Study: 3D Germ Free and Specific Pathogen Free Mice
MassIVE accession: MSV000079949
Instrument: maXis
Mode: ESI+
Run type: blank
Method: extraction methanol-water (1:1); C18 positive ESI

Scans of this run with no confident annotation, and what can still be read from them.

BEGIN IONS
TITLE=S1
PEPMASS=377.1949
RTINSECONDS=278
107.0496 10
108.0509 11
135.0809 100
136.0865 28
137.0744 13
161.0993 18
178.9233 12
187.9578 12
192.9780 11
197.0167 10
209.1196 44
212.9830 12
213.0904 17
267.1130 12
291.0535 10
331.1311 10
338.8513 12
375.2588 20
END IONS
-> Likely Bisphenol A bis(2,3-dihydroxypropyl) ether, CC(C)(c1ccc(OCC(O)CO)cc1)c1ccc(OCC(O)CO)cc1 (C21H28O6, [M+H]+). Some main peaks are unassigned, so the spectrum may be mixed.

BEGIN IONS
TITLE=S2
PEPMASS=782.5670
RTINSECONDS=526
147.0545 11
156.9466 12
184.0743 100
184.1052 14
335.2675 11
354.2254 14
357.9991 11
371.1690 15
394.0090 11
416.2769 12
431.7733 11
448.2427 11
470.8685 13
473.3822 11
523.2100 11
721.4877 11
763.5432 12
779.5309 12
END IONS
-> Likely the lipid PC 36:4 (C44H80NO8P, [M+H]+).

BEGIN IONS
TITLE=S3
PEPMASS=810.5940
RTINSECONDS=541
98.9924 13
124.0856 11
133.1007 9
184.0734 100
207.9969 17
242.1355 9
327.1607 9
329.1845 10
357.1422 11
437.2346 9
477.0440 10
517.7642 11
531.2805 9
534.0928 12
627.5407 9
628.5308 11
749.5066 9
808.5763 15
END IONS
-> A weak lead: PC 38:4, C46H84NO8P, [M+H]+. A better scan would help confirm this. (p = 0.63).
Assigned peaks: 628.5308: C40H70NO4+; 327.1607: C20H23O4+; 184.0734: C5H15NO4P+; 133.1007: C10H13+

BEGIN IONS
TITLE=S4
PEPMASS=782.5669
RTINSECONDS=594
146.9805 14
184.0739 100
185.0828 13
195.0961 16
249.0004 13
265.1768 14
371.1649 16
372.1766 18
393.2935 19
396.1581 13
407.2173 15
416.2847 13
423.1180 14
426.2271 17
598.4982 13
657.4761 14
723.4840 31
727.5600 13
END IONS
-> Likely the lipid PC 36:4 (C44H80NO8P, [M+H]+). (p = 0.75).
Assigned peaks: 727.5600: C42H80O7P+; 657.4761: C36H68NO7P+•; 407.2173: C19H36O7P+; 185.0828: C12H11NO+•; 184.0739: C5H15NO4P+

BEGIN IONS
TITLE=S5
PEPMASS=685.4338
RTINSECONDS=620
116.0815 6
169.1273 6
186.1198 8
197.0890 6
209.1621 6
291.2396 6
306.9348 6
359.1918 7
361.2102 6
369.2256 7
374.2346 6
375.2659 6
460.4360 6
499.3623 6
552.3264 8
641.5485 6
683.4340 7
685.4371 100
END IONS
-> Ion formula C42H63NaO4P+; adduct and structure open. This ion alone may not settle the call.

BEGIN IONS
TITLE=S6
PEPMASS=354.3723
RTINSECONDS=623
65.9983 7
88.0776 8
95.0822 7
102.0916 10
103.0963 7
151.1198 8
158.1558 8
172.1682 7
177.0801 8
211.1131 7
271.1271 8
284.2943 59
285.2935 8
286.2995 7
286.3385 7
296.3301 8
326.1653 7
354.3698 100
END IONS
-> Low-mass fragments fit 102.0916 C5H12NO+. Ranked ion formulas (unconfirmed): C23H48NO+ (28% of fragment height). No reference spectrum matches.

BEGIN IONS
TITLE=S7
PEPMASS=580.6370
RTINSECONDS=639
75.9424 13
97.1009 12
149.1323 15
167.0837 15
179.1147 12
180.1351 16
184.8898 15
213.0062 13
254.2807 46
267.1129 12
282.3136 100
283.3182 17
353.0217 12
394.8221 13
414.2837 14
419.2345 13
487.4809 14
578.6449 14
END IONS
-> Low-mass fragments fit 149.1323 C11H17+, 97.1009 C7H13+. No formula scored well. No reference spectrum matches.

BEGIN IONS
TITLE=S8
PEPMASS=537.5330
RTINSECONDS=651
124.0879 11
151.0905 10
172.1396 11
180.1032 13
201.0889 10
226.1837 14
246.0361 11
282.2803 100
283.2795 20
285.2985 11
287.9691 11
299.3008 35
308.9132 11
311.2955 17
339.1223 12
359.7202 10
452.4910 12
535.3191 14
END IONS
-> Tentative composition C34H69N2O2+. A better scan would help confirm this.
